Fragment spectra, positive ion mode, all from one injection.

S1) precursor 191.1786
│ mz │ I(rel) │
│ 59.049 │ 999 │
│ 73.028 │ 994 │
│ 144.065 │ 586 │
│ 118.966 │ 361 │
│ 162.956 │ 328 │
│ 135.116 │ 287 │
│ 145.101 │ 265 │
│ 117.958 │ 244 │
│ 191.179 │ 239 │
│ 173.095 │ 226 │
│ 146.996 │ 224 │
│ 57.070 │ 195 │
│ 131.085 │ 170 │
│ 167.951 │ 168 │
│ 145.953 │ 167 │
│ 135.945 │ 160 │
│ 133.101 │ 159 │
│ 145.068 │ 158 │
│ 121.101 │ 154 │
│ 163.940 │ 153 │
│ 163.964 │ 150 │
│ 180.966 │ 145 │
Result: Composition C14H23+; not identified further. This ion alone may not settle the call. Some main peaks are unassigned, so the spectrum may be mixed. It comes off at 446 s.

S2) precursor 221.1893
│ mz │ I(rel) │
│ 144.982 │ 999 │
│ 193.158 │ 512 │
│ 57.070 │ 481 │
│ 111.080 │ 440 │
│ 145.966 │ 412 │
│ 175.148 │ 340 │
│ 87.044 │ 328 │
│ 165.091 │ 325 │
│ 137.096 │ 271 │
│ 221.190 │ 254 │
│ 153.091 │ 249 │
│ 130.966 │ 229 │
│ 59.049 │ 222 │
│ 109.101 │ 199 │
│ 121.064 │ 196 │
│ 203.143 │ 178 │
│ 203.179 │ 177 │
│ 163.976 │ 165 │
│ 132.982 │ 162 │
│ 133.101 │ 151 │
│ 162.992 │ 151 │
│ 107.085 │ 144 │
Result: Likely formula C15H24O ([M+H]+, ion C15H25O+). (p = 0.99). It comes off at 448 s.
Peak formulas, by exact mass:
221.190 precursor
203.179 C15H23+ (H2O lost)
193.158 C13H21O+ (C2H4 lost)
175.148 C13H19+ (C2H6O lost)
137.096 C9H13O+ (C6H12 lost)
121.064 C8H9O+ (C7H16 lost)
111.080 C7H11O+ (C8H14 lost)
109.101 C8H13+ (C7H12O lost)
107.085 C8H11+ (C7H14O lost)
59.049 C3H7O+ (C12H18 lost)
57.070 C4H9+ (C11H16O lost)

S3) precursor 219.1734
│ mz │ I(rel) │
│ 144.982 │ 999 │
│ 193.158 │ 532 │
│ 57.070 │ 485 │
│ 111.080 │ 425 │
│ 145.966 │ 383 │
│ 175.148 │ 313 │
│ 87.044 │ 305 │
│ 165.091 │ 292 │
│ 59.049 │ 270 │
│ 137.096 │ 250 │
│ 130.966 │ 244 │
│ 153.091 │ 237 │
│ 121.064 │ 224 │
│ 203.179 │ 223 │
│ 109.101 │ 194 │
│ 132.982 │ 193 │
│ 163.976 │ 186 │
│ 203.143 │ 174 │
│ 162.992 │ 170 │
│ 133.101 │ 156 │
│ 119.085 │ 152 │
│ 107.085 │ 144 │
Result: Composition C15H23O+; not identified further. (p = 1.00). It comes off at 448 s.
Peak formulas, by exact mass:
203.143 C14H19O+ (CH4 lost)
193.158 C13H21O+ (C2H2 lost)
175.148 C13H19+ (C2H4O lost)
137.096 C9H13O+ (C6H10 lost)
121.064 C8H9O+ (C7H14 lost)
119.085 C9H11+ (C6H12O lost)
111.080 C7H11O+ (C8H12 lost)
109.101 C8H13+ (C7H10O lost)
107.085 C8H11+ (C7H12O lost)
59.049 C3H7O+ (C12H16 lost)
57.070 C4H9+ (C11H14O lost)

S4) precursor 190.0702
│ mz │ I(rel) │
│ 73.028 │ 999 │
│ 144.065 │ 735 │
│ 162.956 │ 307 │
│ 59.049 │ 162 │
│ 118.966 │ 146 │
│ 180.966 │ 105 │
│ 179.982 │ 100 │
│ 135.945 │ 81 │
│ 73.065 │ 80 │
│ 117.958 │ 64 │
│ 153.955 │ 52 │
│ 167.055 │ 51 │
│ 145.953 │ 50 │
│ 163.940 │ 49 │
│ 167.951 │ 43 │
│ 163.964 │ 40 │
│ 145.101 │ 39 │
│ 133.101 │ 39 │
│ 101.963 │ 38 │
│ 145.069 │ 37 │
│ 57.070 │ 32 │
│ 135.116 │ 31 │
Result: Likely formula C7H11NO5 ([M+H]+, ion C7H12NO5+). (p = 0.87). It comes off at 445 s.
Peak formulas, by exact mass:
144.065 C6H10NO3+ (CH2O2 lost)
73.065 C4H9O+ (C3H3NO4 lost)
73.028 C3H5O2+ (C4H7NO3 lost)
59.049 C3H7O+ (C4H5NO4 lost)

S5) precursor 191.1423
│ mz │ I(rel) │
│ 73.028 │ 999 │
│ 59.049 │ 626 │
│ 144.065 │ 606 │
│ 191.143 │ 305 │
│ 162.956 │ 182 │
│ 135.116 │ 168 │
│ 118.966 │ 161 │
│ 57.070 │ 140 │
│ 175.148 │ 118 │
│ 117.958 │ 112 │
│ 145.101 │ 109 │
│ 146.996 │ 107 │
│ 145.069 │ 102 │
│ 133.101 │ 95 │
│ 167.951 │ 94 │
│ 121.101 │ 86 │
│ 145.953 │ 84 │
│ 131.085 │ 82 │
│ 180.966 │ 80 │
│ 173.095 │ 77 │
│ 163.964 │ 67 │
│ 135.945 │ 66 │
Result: Tentative composition C13H19O+. Some main peaks are unassigned, so the spectrum may be mixed. It comes off at 450 s.

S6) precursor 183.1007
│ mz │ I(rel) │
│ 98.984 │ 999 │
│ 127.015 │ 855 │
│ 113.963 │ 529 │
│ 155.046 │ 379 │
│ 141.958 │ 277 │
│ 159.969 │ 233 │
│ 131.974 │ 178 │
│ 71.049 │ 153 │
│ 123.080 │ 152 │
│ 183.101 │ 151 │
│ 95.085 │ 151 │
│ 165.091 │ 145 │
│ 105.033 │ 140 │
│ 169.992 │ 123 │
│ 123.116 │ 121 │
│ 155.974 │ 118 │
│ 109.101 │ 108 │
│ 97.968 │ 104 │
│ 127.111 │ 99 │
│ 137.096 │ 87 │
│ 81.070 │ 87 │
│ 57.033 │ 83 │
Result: Likely formula C10H14O3 ([M+H]+, ion C10H15O3+). Some main peaks are unassigned, so the spectrum may be mixed. It comes off at 448 s.

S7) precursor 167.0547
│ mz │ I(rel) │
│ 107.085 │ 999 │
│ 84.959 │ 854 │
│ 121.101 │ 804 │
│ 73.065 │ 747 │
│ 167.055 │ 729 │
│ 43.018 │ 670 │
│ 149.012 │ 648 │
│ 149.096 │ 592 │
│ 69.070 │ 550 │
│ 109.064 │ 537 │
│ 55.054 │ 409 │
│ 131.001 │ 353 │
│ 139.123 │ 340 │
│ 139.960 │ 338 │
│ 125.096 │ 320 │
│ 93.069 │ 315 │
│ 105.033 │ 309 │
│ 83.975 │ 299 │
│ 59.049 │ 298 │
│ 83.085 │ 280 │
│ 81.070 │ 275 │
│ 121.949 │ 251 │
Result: Fragments with one fitting formula: 59.049 C3H7O+, 43.018 C2H3O+. It comes off at 447 s.

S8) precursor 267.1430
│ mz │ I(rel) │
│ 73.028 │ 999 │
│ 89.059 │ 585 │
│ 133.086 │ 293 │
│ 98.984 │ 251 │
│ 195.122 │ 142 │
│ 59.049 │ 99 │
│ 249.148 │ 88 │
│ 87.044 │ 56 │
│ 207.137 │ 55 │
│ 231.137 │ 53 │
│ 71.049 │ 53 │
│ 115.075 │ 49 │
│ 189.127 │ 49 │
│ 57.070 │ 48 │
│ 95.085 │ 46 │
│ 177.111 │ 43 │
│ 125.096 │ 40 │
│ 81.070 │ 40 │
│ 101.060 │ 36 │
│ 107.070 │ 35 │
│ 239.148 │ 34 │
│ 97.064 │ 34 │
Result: Likely formula C11H22O7 ([M+H]+, ion C11H23O7+). (p = 0.80). It comes off at 445 s.
Peak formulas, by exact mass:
195.122 C8H19O5+ (C3H4O2 lost)
177.111 C8H17O4+ (C3H6O3 lost)
125.096 C8H13O+ (C3H10O6 lost)
115.075 C6H11O2+ (C5H12O5 lost)
95.085 C7H11+ (C4H12O7 lost)
89.059 C4H9O2+ (C7H14O5 lost)
87.044 C4H7O2+ (C7H16O5 lost)
73.028 C3H5O2+ (C8H18O5 lost)
71.049 C4H7O+ (C7H16O6 lost)
59.049 C3H7O+
57.070 C4H9+

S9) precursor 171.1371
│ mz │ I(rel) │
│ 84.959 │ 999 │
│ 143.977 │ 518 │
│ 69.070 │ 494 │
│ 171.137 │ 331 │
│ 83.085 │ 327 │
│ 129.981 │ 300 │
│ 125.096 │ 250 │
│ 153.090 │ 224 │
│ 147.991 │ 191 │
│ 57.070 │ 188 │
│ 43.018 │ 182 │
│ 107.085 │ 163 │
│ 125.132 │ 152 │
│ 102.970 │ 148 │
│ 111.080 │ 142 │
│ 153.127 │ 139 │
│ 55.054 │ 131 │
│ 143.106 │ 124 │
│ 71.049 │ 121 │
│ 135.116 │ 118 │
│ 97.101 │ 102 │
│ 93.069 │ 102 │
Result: Likely formula C10H18O2 ([M+H]+, ion C10H19O2+). (p = 0.84). It comes off at 448 s.
Peak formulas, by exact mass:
171.137 precursor
153.127 C10H17O+ (H2O lost)
143.106 C8H15O2+ (C2H4 lost)
135.116 C10H15+ (2 H2O lost)
125.132 C9H17+ (CH2O2 lost)
125.096 C8H13O+ (C2H6O lost)
111.080 C7H11O+ (C3H8O lost)
107.085 C8H11+ (C2H8O2 lost)
97.101 C7H13+ (C3H6O2 lost)
93.069 C7H9+ (C3H10O2 lost)
83.085 C6H11+ (C4H8O2 lost)
71.049 C4H7O+ (C6H12O lost)
69.070 C5H9+ (C5H10O2 lost)
57.070 C4H9+ (C6H10O2 lost)
55.054 C4H7+ (C6H12O2 lost)
43.018 C2H3O+ (C8H16O lost)

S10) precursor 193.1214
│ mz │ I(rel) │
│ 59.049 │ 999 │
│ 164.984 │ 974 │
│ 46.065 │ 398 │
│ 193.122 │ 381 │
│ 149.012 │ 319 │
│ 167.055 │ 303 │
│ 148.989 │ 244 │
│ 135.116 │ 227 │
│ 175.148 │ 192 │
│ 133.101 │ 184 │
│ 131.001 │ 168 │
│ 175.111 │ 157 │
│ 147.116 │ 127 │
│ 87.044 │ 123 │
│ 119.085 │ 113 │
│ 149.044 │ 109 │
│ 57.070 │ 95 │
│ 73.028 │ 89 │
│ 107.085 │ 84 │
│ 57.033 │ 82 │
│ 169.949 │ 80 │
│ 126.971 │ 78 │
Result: Likely formula C12H16O2 ([M+H]+, ion C12H17O2+). It comes off at 443 s.

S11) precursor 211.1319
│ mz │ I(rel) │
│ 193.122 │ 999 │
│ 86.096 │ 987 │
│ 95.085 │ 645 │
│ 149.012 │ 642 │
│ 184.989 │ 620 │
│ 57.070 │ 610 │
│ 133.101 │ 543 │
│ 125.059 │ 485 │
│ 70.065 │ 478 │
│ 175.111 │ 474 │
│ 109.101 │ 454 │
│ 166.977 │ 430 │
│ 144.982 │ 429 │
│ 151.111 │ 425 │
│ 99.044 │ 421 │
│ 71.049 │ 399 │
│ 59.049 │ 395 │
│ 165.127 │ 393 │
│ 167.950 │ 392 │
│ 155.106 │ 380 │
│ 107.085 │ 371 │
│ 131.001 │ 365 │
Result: Precursor loses H2O to 193.122, 2 H2O to 175.111, CH2O2 to 165.127, C2H4O2 to 151.111. Fragments with one fitting formula: 165.127 C11H17O+, 155.106 C9H15O2+, 151.111 C10H15O+, 125.059 C7H9O2+, 109.101 C8H13+, 107.085 C8H11+, 99.044 C5H7O2+, 95.085 C7H11+, 86.096 C5H12N+, 71.049 C4H7O+, 59.049 C3H7O+, 57.070 C4H9+. Possible markers: 86.096 (leucine or isoleucine immonium). It comes off at 448 s.

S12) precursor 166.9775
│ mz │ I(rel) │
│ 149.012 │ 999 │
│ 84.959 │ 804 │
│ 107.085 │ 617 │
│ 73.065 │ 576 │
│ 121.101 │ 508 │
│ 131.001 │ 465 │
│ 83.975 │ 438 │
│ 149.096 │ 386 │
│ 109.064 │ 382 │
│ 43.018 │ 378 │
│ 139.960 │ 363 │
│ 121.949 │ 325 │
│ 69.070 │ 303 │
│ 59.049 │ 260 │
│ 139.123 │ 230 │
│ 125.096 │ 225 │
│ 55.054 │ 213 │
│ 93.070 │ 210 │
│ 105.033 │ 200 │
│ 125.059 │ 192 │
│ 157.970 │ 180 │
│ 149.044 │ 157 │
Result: Precursor loses HCl to 131.001. It comes off at 442 s.

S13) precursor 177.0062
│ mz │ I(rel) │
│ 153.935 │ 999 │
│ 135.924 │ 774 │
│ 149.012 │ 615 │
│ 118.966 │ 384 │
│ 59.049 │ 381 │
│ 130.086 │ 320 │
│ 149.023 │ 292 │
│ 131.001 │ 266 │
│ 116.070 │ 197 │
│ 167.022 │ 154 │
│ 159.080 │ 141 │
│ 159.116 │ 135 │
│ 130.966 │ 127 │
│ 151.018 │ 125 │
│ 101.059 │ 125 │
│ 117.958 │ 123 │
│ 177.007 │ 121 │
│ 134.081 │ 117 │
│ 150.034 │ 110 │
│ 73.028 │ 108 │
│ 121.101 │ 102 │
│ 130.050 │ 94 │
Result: Precursor loses CO to 149.012, CH2O2 to 131.001. Fragments with one fitting formula: 73.028 C3H5O2+. It comes off at 442 s.

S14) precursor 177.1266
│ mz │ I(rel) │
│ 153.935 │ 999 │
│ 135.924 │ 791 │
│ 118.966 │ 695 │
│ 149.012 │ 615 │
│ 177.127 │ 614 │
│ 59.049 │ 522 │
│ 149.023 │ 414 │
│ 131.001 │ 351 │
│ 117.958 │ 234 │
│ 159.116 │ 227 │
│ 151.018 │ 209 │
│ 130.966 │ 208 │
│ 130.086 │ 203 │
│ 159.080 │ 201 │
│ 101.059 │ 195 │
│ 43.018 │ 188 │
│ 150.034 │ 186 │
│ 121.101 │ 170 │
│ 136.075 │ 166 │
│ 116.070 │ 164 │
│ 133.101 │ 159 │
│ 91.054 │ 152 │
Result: Likely formula C12H16O ([M+H]+, ion C12H17O+). Some main peaks are unassigned, so the spectrum may be mixed. It comes off at 447 s.

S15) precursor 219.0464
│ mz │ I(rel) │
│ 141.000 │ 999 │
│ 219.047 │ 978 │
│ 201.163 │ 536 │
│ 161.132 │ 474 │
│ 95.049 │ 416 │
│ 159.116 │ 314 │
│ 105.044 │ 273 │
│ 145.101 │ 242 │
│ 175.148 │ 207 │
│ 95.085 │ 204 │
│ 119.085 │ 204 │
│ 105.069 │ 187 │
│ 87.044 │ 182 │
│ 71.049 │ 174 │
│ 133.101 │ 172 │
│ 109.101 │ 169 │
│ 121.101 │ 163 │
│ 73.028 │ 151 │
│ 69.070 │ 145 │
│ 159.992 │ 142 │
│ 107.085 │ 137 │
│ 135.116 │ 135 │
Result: [M+H]+ of C12H10O2S: Diphenylsulfone, O=S(=O)(c1ccccc1)c1ccccc1. It comes off at 442 s.

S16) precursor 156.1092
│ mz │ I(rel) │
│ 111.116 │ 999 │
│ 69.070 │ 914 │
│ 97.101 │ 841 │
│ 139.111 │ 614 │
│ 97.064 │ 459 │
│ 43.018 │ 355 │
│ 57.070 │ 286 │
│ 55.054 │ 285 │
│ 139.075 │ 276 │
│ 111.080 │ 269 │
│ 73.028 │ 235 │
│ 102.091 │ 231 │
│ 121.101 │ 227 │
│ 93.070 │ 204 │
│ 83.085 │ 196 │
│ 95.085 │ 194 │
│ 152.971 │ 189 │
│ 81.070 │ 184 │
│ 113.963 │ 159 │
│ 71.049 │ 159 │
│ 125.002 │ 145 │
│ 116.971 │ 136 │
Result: Tentative composition C9H15O2+. The selected precursor is its M+1 isotope peak. (p = 0.69). It comes off at 444 s.

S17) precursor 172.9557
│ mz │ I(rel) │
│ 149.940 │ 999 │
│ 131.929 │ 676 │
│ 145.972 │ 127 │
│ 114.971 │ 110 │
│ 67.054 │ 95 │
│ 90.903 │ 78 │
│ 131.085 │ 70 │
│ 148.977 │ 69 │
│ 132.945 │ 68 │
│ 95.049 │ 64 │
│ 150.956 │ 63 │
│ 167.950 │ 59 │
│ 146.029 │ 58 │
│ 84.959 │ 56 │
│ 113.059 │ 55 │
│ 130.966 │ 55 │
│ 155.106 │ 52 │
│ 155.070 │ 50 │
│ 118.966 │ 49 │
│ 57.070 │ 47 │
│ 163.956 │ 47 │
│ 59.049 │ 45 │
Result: Unknown. It comes off at 441 s.

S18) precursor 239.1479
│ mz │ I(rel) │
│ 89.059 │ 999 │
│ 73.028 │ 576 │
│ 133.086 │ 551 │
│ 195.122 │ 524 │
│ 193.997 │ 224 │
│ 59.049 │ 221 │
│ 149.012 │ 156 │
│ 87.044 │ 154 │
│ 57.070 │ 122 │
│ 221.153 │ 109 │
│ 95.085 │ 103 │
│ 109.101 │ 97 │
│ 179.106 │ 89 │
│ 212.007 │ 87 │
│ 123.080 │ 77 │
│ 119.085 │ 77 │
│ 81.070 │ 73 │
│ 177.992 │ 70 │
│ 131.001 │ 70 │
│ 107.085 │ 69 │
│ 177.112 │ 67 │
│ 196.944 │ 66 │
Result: [M+H]+ of C10H22O6; a weak lead is pentaethylene glycol, OCCOCCOCCOCCOCCO or something close to it. (p = 0.54). It comes off at 439 s.
Ranked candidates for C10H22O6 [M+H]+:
pentaethylene glycol, OCCOCCOCCOCCOCCO 0.41
not listed 0.59
Peak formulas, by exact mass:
195.122 C8H19O5+ (C2H4O lost)
177.112 C8H17O4+ (C2H6O2 lost)
123.080 C8H11O+ (C2H12O5 lost)
119.085 C9H11+ (CH12O6 lost)
109.101 C8H13+ (C2H10O6 lost)
107.085 C8H11+ (C2H12O6 lost)
95.085 C7H11+ (C3H12O6 lost)
89.059 C4H9O2+ (C6H14O4 lost)
87.044 C4H7O2+ (C6H16O4 lost)
81.070 C6H9+ (C4H14O6 lost)
73.028 C3H5O2+ (C7H18O4 lost)
59.049 C3H7O+ (C7H16O5 lost)
57.070 C4H9+ (C6H14O6 lost)

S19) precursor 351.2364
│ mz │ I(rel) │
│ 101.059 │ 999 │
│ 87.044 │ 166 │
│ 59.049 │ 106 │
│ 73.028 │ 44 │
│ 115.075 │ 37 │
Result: Likely formula C17H34O7 ([M+H]+, ion C17H35O7+). (p = 0.77). It comes off at 440 s.
Peak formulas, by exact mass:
101.059 C5H9O2+
87.044 C4H7O2+
73.028 C3H5O2+
59.049 C3H7O+

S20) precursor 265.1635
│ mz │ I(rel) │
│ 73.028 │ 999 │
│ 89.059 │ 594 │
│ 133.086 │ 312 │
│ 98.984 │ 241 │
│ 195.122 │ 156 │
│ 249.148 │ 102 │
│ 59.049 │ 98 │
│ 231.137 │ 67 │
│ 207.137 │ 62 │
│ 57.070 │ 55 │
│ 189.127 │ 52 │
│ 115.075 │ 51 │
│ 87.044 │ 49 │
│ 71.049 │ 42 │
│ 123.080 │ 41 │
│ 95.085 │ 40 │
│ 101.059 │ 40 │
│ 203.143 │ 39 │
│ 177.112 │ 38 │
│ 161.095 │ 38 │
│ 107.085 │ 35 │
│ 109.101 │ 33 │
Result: Likely formula C12H24O6 ([M+H]+, ion C12H25O6+). (p = 0.78). It comes off at 446 s.
Peak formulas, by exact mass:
195.122 C8H19O5+ (C4H6O lost)
123.080 C8H11O+ (C4H14O5 lost)
115.075 C6H11O2+ (C6H14O4 lost)
95.085 C7H11+ (C5H14O6 lost)
89.059 C4H9O2+ (C8H16O4 lost)
87.044 C4H7O2+ (C8H18O4 lost)
73.028 C3H5O2+ (C9H20O4 lost)
71.049 C4H7O+ (C8H18O5 lost)
59.049 C3H7O+
57.070 C4H9+

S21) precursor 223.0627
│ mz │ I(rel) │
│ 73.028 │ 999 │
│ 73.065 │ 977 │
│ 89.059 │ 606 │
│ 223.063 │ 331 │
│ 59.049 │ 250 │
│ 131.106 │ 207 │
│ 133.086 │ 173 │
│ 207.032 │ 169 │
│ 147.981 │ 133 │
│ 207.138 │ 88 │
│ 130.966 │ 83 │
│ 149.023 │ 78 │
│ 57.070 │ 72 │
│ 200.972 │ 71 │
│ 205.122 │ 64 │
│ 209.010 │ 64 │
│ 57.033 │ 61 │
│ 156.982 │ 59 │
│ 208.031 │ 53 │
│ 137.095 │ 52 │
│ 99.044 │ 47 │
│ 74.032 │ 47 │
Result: Fragments with one fitting formula: 131.106 C7H15O2+, 89.059 C4H9O2+, 73.065 C4H9O+, 73.028 C3H5O2+, 59.049 C3H7O+, 57.070 C4H9+, 57.033 C3H5O+. Possible markers: 89.059 (polyethylene glycol unit). It comes off at 446 s.

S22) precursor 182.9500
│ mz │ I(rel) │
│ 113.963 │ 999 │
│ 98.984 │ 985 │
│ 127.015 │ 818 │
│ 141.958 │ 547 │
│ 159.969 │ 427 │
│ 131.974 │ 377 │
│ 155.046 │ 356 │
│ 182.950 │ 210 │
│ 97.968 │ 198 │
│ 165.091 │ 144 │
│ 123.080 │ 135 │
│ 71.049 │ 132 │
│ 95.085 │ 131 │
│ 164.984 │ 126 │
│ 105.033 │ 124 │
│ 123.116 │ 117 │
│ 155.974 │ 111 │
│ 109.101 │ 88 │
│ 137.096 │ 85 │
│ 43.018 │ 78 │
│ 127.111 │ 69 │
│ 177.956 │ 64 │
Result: Unassigned. It comes off at 441 s.

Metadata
Species: Archangium primigenium
Mass spectrometer: Orbitrap Fusion
Method: Orbitrap Fusion
Dataset: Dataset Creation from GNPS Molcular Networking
Keywords: Archangium
